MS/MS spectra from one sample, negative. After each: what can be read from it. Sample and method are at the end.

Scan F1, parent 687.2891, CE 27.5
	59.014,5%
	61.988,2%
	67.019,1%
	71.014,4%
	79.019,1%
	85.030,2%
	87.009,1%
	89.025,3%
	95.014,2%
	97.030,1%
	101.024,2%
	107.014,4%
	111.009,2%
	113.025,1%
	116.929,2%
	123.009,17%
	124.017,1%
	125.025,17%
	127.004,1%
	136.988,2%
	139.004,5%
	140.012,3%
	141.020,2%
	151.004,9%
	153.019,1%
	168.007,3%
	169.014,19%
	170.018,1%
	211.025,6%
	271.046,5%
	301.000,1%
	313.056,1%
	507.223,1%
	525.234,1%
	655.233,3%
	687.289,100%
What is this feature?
Low-mass fragments fit 141.020 C6H5O4-, 127.004 C5H3O4-, 125.025 C6H5O3-, 113.025 C5H5O3-, 111.009 C5H3O3-, 101.024 C4H5O3-, 95.014 C5H3O2-, 89.025 C3H5O3-, 85.030 C4H5O2-, 79.019 C5H3O-, 71.014 C3H3O2-, 67.019 C4H3O-, 59.014 C2H3O2-. Possible markers: 89.025 (lactate). Formula: undetermined. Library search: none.

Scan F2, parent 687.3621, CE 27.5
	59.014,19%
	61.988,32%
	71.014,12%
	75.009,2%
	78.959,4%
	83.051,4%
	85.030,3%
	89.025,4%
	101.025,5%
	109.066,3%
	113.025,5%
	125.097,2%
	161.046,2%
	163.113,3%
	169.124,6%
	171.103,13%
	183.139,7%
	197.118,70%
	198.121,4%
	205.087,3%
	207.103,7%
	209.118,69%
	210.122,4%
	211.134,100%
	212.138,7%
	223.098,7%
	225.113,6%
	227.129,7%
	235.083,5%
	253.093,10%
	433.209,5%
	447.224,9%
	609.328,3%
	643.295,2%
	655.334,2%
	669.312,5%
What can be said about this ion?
Best ion formula, uncertain: C34H55O14-.
Fragment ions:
59.014 C2H3O2-
71.014 C3H3O2-
101.025 C4H5O3-
113.025 C5H5O3-
169.124 C10H17O2-
171.103 C9H15O3-
183.139 C11H19O2-
197.118 C11H17O3-
207.103 C12H15O3-
209.118 C12H17O3-
211.134 C12H19O3-
223.098 C12H15O4-
225.113 C12H17O4-
227.129 C12H19O4-
235.083 C9H15O7-
253.093 C9H17O8-
433.209 C20H33O10-
447.224 C21H35O10-

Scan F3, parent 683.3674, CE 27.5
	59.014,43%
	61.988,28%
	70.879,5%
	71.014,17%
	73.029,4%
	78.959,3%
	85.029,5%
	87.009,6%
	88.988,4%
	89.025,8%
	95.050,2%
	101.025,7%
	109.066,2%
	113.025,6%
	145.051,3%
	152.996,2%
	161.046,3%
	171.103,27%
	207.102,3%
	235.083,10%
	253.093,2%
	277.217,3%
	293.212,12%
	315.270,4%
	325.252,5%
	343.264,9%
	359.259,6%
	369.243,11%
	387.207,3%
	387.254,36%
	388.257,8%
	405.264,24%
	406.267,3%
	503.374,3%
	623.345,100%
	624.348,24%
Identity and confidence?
Low-mass fragments fit 171.103 C9H15O3-, 113.025 C5H5O3-, 101.025 C4H5O3-, 89.025 C3H5O3-, 87.009 C3H3O3-, 71.014 C3H3O2-, 59.014 C2H3O2-. Formula: undetermined. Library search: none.

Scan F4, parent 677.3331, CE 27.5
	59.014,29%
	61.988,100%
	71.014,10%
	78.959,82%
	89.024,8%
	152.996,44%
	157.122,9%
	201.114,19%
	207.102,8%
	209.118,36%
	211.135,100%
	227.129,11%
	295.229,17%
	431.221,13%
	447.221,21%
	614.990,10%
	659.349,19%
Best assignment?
Low-mass fragments fit 89.024 C3H5O3-, 71.014 C3H3O2-, 59.014 C2H3O2-. Formula: undetermined. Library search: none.

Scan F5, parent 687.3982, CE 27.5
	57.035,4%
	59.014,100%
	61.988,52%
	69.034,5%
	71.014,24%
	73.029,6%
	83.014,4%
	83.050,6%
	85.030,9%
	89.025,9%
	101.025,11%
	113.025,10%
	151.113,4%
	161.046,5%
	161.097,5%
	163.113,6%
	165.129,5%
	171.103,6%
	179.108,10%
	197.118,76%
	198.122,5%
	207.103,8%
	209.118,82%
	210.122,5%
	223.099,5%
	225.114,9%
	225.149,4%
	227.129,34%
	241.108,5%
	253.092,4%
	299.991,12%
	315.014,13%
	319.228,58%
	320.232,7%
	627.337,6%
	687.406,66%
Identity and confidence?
Tentative formulas, best first: C34H60N2O10P- 0.77. If C34H60N2O10P-: peaks explained: 319.228 C20H31O3-, 299.991 C10H7NO8P-, 241.108 C12H17O5-, 227.129 C12H19O4-, 225.114 C12H17O4-, 223.099 C12H15O4-, 209.118 C12H17O3-, 207.103 C12H15O3-, 197.118 C11H17O3-, 179.108 C11H15O2-, 171.103 C9H15O3-, 165.129 C11H17O-, 163.113 C11H15O-, 161.097 C11H13O-, 161.046 C6H9O5-, 151.113 C10H15O-, 113.025 C5H5O3-, 101.025 C4H5O3-, 89.025 C3H5O3-, 85.030 C4H5O2-, 83.050 C5H7O-, 83.014 C4H3O2-, 73.029 C3H5O2-, 71.014 C3H3O2-, 69.034 C4H5O-, 59.014 C2H3O2-. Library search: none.

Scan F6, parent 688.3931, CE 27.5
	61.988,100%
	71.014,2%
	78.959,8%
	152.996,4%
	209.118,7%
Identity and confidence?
Tentative formulas, best first: C34H59ClN3O9- 0.17. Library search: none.

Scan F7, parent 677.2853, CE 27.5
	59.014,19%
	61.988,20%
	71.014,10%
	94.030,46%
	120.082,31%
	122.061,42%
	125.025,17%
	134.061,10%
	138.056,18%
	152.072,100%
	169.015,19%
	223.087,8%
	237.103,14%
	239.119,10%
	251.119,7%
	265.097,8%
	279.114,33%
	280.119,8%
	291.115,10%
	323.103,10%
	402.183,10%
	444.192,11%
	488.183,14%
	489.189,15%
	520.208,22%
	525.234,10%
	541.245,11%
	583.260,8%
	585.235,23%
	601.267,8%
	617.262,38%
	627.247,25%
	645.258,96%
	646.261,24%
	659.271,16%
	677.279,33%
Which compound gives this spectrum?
Composition C35H41N4O10-; not identified further. Likely class: Tetrapyrroles and derivatives.
Fragment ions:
59.014 C2H3O2-
71.014 C3H3O2-
94.030 C5H4NO-
120.082 C8H10N-
122.061 C7H8NO-
125.025 C6H5O3-
134.061 C8H8NO-
138.056 C7H8NO2-
152.072 C8H10NO2-
169.015 C7H5O5-
223.087 C14H11N2O-
237.103 C15H13N2O-
239.119 C15H15N2O-
251.119 C16H15N2O-
279.114 C17H15N2O2-
291.115 C18H15N2O2-
323.103 C18H15N2O4-
402.183 C24H24N3O3-
444.192 C26H26N3O4-
488.183 C27H26N3O6-
489.189 C24H29N2O9-
520.208 C28H30N3O7-
585.235 C32H33N4O7- (loss of C3H8O3)
601.267 C33H37N4O7- (loss of C2H4O3)
617.262 C33H37N4O8- (loss of C2H4O2)
627.247 C34H35N4O8- (loss of CH6O2)
645.258 C34H37N4O9- (loss of CH4O)
659.271 C35H39N4O9- (loss of H2O)
677.279 C35H41N4O10- precursor

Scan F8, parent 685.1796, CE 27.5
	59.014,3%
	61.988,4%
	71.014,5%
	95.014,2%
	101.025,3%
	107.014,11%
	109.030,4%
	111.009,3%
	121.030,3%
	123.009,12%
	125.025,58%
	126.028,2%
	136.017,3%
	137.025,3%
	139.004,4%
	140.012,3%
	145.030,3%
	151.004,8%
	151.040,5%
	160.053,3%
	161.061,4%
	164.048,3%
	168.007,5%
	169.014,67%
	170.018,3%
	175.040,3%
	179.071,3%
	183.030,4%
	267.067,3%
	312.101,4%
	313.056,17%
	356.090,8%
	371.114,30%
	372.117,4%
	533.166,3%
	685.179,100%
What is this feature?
Low-mass fragments fit 125.025 C6H5O3-, 109.030 C6H5O2-, 71.014 C3H3O2-, 59.014 C2H3O2-. Formula: undetermined. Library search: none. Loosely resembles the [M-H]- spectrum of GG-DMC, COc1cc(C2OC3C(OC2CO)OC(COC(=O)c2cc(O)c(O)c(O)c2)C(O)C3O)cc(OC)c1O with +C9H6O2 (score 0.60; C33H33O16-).

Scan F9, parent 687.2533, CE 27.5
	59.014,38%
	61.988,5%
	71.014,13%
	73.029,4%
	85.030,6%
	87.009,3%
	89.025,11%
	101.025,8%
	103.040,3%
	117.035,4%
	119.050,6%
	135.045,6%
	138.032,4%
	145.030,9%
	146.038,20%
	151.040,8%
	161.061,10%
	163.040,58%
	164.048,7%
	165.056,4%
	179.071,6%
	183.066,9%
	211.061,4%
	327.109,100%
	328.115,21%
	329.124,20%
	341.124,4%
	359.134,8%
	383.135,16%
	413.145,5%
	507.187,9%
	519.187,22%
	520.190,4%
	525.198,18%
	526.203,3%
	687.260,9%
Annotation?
Low-mass fragments fit 101.025 C4H5O3-, 89.025 C3H5O3-, 85.030 C4H5O2-, 71.014 C3H3O2-, 59.014 C2H3O2-. Formula: undetermined. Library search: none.

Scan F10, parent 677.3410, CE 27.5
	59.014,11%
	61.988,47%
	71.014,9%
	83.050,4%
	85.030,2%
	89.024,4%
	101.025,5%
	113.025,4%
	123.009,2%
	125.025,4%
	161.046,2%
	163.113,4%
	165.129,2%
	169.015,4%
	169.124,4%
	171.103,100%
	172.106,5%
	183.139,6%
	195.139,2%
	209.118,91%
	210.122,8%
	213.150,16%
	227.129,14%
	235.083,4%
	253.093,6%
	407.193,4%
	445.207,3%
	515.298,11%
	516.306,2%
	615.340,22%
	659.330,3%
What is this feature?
Best ion formula, uncertain: C32H53O15-.
Fragment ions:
59.014 C2H3O2-
71.014 C3H3O2-
83.050 C5H7O-
89.024 C3H5O3-
101.025 C4H5O3-
171.103 C9H15O3-
183.139 C11H19O2-
209.118 C12H17O3-
213.150 C12H21O3-
227.129 C12H19O4-
253.093 C9H17O8-
615.340 C31H51O12- (loss of CH2O3)

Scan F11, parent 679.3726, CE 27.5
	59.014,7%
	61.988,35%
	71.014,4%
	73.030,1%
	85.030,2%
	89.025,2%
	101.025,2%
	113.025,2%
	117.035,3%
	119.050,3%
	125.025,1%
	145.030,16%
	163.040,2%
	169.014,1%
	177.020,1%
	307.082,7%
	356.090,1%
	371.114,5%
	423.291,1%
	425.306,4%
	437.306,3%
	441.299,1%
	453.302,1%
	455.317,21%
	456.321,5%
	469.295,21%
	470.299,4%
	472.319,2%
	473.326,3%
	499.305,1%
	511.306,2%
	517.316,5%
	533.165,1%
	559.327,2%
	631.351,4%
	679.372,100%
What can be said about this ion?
Low-mass fragments fit 113.025 C5H5O3-, 101.025 C4H5O3-, 89.025 C3H5O3-, 85.030 C4H5O2-, 71.014 C3H3O2-, 59.014 C2H3O2-. Formula: undetermined. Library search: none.

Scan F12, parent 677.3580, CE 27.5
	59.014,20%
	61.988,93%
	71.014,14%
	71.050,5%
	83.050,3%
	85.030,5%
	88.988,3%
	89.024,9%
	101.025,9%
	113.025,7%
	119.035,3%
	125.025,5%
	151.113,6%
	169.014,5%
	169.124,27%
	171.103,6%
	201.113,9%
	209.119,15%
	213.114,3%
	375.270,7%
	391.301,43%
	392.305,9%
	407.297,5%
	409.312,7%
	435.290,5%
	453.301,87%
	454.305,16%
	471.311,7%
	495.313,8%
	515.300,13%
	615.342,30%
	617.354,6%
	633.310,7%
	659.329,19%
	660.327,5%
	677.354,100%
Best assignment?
Low-mass fragments fit 171.103 C9H15O3-, 169.124 C10H17O2-, 151.113 C10H15O-, 125.025 C6H5O3-, 113.025 C5H5O3-, 101.025 C4H5O3-, 89.024 C3H5O3-, 85.030 C4H5O2-, 71.050 C4H7O-, 71.014 C3H3O2-, 59.014 C2H3O2-. Formula: undetermined. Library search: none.

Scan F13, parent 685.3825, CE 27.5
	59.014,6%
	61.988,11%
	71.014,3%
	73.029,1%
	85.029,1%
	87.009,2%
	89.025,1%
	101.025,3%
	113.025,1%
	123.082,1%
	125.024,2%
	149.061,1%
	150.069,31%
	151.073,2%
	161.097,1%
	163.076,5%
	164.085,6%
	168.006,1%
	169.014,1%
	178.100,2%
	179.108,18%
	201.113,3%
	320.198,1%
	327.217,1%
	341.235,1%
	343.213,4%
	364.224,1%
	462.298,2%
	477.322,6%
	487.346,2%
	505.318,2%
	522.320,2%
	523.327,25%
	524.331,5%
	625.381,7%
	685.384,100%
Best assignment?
Best ion formula, uncertain: C35H57O13-.
Fragment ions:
59.014 C2H3O2-
71.014 C3H3O2-
85.029 C4H5O2-
87.009 C3H3O3-
89.025 C3H5O3-
101.025 C4H5O3-
113.025 C5H5O3-
125.024 C6H5O3-
149.061 C9H9O2-
150.069 C9H10O2-•
163.076 C10H11O2-
164.085 C10H12O2-•
169.014 C7H5O5-
179.108 C11H15O2-
201.113 C10H17O4-
343.213 C18H31O6-
477.322 C28H45O6-
505.318 C29H45O7-
523.327 C29H47O8-
685.384 C35H57O13- precursor

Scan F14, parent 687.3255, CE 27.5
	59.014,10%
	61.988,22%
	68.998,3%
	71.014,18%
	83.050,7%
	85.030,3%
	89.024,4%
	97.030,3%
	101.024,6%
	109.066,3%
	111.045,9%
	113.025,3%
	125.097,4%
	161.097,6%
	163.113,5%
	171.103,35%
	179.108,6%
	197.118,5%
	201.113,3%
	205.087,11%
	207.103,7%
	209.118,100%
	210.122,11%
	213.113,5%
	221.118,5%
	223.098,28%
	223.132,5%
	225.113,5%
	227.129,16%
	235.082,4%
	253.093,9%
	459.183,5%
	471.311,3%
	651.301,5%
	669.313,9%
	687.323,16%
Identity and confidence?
Best ion formula, uncertain: C33H51O15-.
Fragment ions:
59.014 C2H3O2-
71.014 C3H3O2-
83.050 C5H7O-
101.024 C4H5O3-
111.045 C6H7O2-
125.097 C8H13O-
161.097 C11H13O-
163.113 C11H15O-
171.103 C9H15O3-
179.108 C11H15O2-
197.118 C11H17O3-
205.087 C12H13O3-
207.103 C12H15O3-
209.118 C12H17O3-
213.113 C11H17O4-
221.118 C13H17O3-
223.098 C12H15O4-
225.113 C12H17O4-
227.129 C12H19O4-
235.082 C9H15O7-
253.093 C9H17O8-
651.301 C33H47O13- (loss of 2 H2O)
669.313 C33H49O14- (loss of H2O)
687.323 C33H51O15- precursor

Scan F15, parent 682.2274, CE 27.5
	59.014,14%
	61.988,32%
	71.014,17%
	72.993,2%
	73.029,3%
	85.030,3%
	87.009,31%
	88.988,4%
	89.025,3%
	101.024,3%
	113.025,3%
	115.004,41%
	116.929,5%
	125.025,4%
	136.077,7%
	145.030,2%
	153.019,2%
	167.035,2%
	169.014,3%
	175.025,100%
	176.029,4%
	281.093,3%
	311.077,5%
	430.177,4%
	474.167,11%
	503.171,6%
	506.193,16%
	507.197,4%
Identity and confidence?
Best ion formula, uncertain: C33H36N3O13-.
Fragment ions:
59.014 C2H3O2-
71.014 C3H3O2-
87.009 C3H3O3-
88.988 C2HO4-
115.004 C4H3O4-
136.077 C8H10NO-
175.025 C6H7O6-
311.077 C14H15O8-
430.177 C25H24N3O4-
474.167 C26H24N3O6-
503.171 C29H27O8-
506.193 C27H28N3O7-

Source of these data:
Source given for the study: Quercus aliena var. acutiserrata
MS platform: Q Exactive
Data set: Reference metabolome of Quercus aliena var. acutiserrata, several tissues, redundant spectra removed
